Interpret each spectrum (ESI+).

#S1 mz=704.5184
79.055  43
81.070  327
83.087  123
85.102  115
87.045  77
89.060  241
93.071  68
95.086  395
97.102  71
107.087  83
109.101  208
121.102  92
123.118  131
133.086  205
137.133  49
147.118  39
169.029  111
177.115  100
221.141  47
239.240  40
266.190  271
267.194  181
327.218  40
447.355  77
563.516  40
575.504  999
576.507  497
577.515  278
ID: Fragments with one fitting formula: 133.086 C6H13O3+, 109.101 C8H13+, 97.102 C7H13+, 95.086 C7H11+, 93.071 C7H9+, 89.060 C4H9O2+, 81.070 C6H9+. tR 5.0 min.

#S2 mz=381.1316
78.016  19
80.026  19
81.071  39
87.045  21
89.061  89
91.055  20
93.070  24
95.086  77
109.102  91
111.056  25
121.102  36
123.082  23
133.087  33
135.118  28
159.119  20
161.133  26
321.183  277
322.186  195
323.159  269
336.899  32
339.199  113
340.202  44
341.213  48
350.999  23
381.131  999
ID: Ion C20H22NaO6+, likely [M+Na]+ of C20H22O6; structure open. tR 5.0 min.

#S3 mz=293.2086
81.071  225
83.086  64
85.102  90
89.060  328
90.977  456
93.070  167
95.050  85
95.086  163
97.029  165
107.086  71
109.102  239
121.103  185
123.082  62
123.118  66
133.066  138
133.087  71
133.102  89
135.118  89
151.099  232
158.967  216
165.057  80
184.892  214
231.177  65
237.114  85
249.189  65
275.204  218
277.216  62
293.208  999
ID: Tentative composition C16H30NaO3+. May be an in-source fragment. tR 5.0 min.

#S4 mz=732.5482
87.044  20
97.065  20
99.081  50 <C6H11O+>
101.096  39
115.075  129 <C6H11O2+>
117.091  999 <C6H13O2+>
118.094  73
135.102  11
157.122  13
159.138  13
173.118  11
175.133  384 <C9H19O3+>
176.136  35
233.175  128 <C12H25O4+>
234.178  21
291.216  29
447.347  92
448.351  31
ID: [M+NH4]+ of C36H74O13; best candidate, uncertain: PPG (12), CC(O)COC(C)COC(C)COC(C)COC(C)COC(C)COC(C)COC(C)COC(C)COC(C)COC(C)COC(C)CO. Class: Organooxygen compounds. tR 4.9 min.
Chance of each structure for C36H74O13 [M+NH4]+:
PPG (12), CC(O)COC(C)COC(C)COC(C)COC(C)COC(C)COC(C)COC(C)COC(C)COC(C)COC(C)COC(C)CO, p=0.68
OCCCOCCCOCCCOCCCOCCCOCCCOCCCOCCCOCCCOCCCOCCCOCCCO, p=0.05
not listed, p=0.27

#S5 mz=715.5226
81.070  78 <C6H9+>
83.086  33
85.102  13
87.045  44 <C4H7O2+>
89.061  30
93.070  31
95.086  71 <C7H11+>
97.065  29
97.102  14
99.080  71 <C6H11O+>
101.096  55 <C6H13O+>
107.086  17
109.102  48
115.076  132 <C6H11O2+>
117.091  999 <C6H13O2+>
118.094  62
121.102  24
123.118  34
175.133  274 <C9H19O3+>
176.139  30
233.179  63
447.346  138
448.348  56
573.494  30
575.503  172
576.517  38
599.519  48
600.507  58
ID: [M+H]+ of C36H74O13; best candidate, uncertain: PPG (12), CC(O)COC(C)COC(C)COC(C)COC(C)COC(C)COC(C)COC(C)COC(C)COC(C)COC(C)COC(C)CO. Class: Organooxygen compounds. tR 4.9 min.
Chance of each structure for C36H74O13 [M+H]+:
PPG (12), CC(O)COC(C)COC(C)COC(C)COC(C)COC(C)COC(C)COC(C)COC(C)COC(C)COC(C)COC(C)CO, p=0.66
not listed, p=0.34

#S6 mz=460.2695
85.029  10
91.054  15
107.086  52 <C8H11+>
111.044  14
119.086  999 <C9H11+>
120.089  112
129.055  24
133.065  19
135.080  240 <C9H11O+>
136.084  28
147.065  19
281.138  30
415.211  46 <C24H31O6+ (loss of C2H7N)>
416.215  15
ID: Ion C26H38NO6+, likely [M+NH4]+ of C26H34O6; structure open. A better scan would help confirm this. tR 4.8 min.

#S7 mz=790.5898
87.044  29
97.065  23
99.080  57 <C6H11O+>
101.096  45 <C6H13O+>
115.075  148 <C6H11O2+>
116.079  10
117.091  999 <C6H13O2+>
118.094  69
133.086  13
157.122  14
159.138  11
173.117  10
175.133  335 <C9H19O3+>
176.136  35
233.175  113 <C12H25O4+>
234.178  15
291.216  29
447.347  102
448.351  30
ID: Likely CC(O)COC(C)COC(C)COC(C)COC(C)COC(C)COC(C)COC(C)COC(C)COC(C)COC(C)COC(C)COC(C)CO (C39H80O14, [M+NH4]+). Class: Organooxygen compounds. tR 5.1 min.
Chance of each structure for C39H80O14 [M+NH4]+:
CC(O)COC(C)COC(C)COC(C)COC(C)COC(C)COC(C)COC(C)COC(C)COC(C)COC(C)COC(C)COC(C)CO, p=0.76
not listed, p=0.24

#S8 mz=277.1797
81.070  13
91.054  12
95.086  14
105.070  11
119.049  19
121.101  12
135.117  12
147.044  756 <C9H7O2+ (loss of C8H18O)>
148.047  69
149.023  13
149.133  10
165.055  999 <C9H9O3+ (loss of C8H16)>
166.058  110
203.107  193 <C13H15O2+ (loss of C4H10O)>
204.110  34
221.117  476 <C13H17O3+ (loss of C4H8)>
222.121  90
259.169  44 <C17H23O2+ (loss of H2O)>
260.172  13
277.180  31 <precursor>
ID: [M+H]+ of C17H24O3; best candidate, uncertain: 3,5-Di-tert-butyl-4-hydroxycinnamic acid, (E)-, CC(C)(C)c1cc(C=CC(=O)O)cc(C(C)(C)C)c1O. Class: Cinnamic acids and derivatives. tR 5.1 min.
Chance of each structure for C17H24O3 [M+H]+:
3,5-Di-tert-butyl-4-hydroxycinnamic acid, (E)-, CC(C)(C)c1cc(C=CC(=O)O)cc(C(C)(C)C)c1O, p=0.70
6,8-ditert-butyl-2-hydroxy-2,3-dihydrochromen-4-one, CC(C)(C)c1cc2c(c(C(C)(C)C)c1)OC(O)CC2=O, p=0.04
not listed, p=0.26

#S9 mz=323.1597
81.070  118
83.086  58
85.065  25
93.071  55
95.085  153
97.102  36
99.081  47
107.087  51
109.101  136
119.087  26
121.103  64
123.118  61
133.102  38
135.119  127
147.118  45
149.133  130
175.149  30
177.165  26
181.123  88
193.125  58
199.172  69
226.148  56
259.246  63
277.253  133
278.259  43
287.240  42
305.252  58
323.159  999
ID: Tentative composition C16H23N2O5+. The call may need more than this one scan. tR 5.0 min.

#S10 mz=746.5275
81.070  11
87.045  18
89.061  25
102.068  15
103.075  133 <C5H11O2+>
115.077  31
117.091  110 <C6H13O2+>
131.070  999 <C6H11O3+>
132.074  69
133.087  34
175.133  39
189.112  55 <C9H17O4+>
195.005  11
247.156  17
447.348  49
448.355  11
575.513  20
ID: Ion C36H76NO14+, likely [M+NH4]+ of C36H72O14; structure open. tR 5.0 min.
Chance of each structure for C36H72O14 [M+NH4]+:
CC(O)COC(C)COC(C)COC(C)COC(C)COC(C)COC(C)COC(C)COC(C)COC(C)COC(C)COC(C)C(=O)O (in silico), p=0.10
CC(O)COC(C)COC(C)COC(C)COC(C)COC(C)COC(C)COC(C)COC(C)COC(C)COC(C)COCCC(=O)O, p=0.05
not listed, p=0.85

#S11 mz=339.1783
81.071  238 <C6H9+>
83.086  74 <C6H11+>
93.071  68 <C7H9+>
95.086  243 <C7H11+>
107.086  75 <C8H11+>
109.102  78 <C8H13+>
119.086  79 <C9H11+>
123.118  240
133.102  99 <C10H13+>
135.118  63
136.063  192
137.098  62
149.134  76
161.100  51
169.013  121
171.118  71
227.053  982 <C8H12NaO6+ (loss of C8H16)>
258.171  85
339.179  999 <precursor>
ID: Tentative composition C16H28NaO6+. tR 4.9 min.

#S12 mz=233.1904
88.022  10
89.060  6
95.086  6 <C7H11+ (loss of C9H14O)>
105.071  5 <C8H9+ (loss of C8H16O)>
119.087  6
124.087  21
133.066  6
165.065  6
217.159  122 <C15H21O+ (loss of CH4)>
218.163  22
233.190  999 <precursor>
ID: Tentative composition C16H25O+. tR 5.0 min.
Chance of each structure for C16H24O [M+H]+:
1-(3,5-ditert-butylphenyl)ethanone, CC(=O)c1cc(C(C)(C)C)cc(C(C)(C)C)c1, p=0.16
not listed, p=0.84

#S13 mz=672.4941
75.045  18
81.070  19
87.045  28
89.060  34
95.086  36
97.065  119 <C6H9O+>
99.081  77 <C6H11O+>
101.097  34
109.102  21
115.075  647 <C6H11O2+>
116.080  33
117.091  999 <C6H13O2+>
118.095  37
133.087  19
143.924  17
173.118  29
175.133  363 <C9H19O3+>
176.138  33
200.198  19
233.174  136 <C12H25O4+>
277.999  18
291.220  24
312.067  24
410.207  21
410.280  17
447.346  137
448.358  40
575.507  23
ID: Ion C33H70NO12+, likely [M+NH4]+ of C33H66O12; structure open. tR 4.9 min.
Chance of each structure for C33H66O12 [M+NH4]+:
CC(O)COC(C)COC(C)COC(C)COC(C)COC(C)COC(C)COC(C)COC(C)COC(C)COCC1CO1 (in silico), p=0.13
not listed, p=0.87

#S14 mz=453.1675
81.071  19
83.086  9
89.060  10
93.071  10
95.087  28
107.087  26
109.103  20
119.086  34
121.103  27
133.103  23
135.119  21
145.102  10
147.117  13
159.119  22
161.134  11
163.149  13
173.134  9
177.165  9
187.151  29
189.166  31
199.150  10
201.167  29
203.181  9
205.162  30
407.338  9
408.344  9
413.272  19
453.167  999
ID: Fragments with one fitting formula: 147.117 C11H15+, 119.086 C9H11+, 83.086 C6H11+. tR 4.9 min.

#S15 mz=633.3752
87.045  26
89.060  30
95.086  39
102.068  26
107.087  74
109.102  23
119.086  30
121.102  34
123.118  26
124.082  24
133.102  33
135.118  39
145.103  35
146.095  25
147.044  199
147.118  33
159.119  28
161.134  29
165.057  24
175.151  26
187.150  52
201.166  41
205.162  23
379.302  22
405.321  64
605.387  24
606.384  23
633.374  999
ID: Fragments with one fitting formula: 109.102 C8H13+, 89.060 C4H9O2+, 87.045 C4H7O2+. tR 4.9 min.

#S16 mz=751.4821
89.060  21
95.086  16
121.103  18
140.070  20
140.886  16
233.194  36
246.213  22
547.125  17
667.889  21
679.460  568
680.466  256
681.475  55 <C35H69O12+ (loss of CH3NaO2)>
751.482  999 <precursor>
ID: Tentative composition C36H72NaO14+. This ion alone may not settle the call. tR 4.9 min.

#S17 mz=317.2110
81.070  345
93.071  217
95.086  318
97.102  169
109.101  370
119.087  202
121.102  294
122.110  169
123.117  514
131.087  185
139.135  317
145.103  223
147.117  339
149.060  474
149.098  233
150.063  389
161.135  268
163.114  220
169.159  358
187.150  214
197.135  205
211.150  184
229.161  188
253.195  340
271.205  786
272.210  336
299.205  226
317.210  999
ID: Composition C20H29O3+; not identified further. tR 5.0 min.

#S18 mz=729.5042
81.071  109 <C6H9+>
87.045  61 <C4H7O2+>
89.060  110 <C4H9O2+>
91.055  54
95.086  96 <C7H11+>
97.065  84 <C6H9O+>
102.068  66
103.076  107 <C5H11O2+>
115.077  302
117.092  236
119.086  49 <C9H11+>
120.015  58
121.102  72
123.118  94 <C9H15+>
131.070  999 <C6H11O3+>
133.087  65 <C6H13O3+>
135.958  66
175.134  58
266.193  92
400.802  56
447.352  73
589.524  95
599.512  97
600.519  114
601.526  215
ID: Tentative composition C36H73O14+. A better scan would help confirm this. tR 5.0 min.
Chance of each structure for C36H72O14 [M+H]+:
CC(O)COC(C)COC(C)COC(C)COC(C)COC(C)COC(C)COC(C)COC(C)COC(C)COC(C)COCCC(=O)O, p=0.06
CC(O)COC(C)COC(C)COC(C)COC(C)COC(C)COC(C)COC(C)COC(C)COC(C)COC(C)COC(C)C(=O)O (in silico), p=0.04
not listed, p=0.90

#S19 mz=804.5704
85.066  16
86.097  12
103.075  139 <C5H11O2+>
115.075  31
117.091  122 <C6H13O2+>
131.070  999 <C6H11O3+>
132.074  62
146.984  19
175.133  43 <C9H19O3+>
184.076  19
189.112  50 <C9H17O4+>
247.158  17
447.347  56
448.358  16
ID: Ion C39H82NO15+, likely [M+NH4]+ of C39H78O15; structure open. tR 5.1 min.
Chance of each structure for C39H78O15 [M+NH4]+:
CC(O)COC(C)COC(C)COC(C)COC(C)COC(C)COC(C)COC(C)COC(C)COC(C)COC(C)COC(C)COC(C)C(=O)O (in silico), p=0.07
CC(O)COC(C)COC(C)COC(C)COC(C)COC(C)COC(C)COC(C)COC(C)COC(C)COC(C)COC(C)COCCC(=O)O, p=0.06
not listed, p=0.87

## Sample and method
Organism or sample type: Zea mays with Bacillus subtilis
Instrument: Q-Exactive
Study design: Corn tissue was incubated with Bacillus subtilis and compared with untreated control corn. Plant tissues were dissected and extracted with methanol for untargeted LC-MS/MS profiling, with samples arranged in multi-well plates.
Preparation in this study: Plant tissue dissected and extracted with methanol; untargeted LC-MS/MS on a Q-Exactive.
Extract: methanol
Material: corn plant tissue
Treatment: Bacillus subtilis inoculation
Project: Corn-Bacillus Interaction V
Accession: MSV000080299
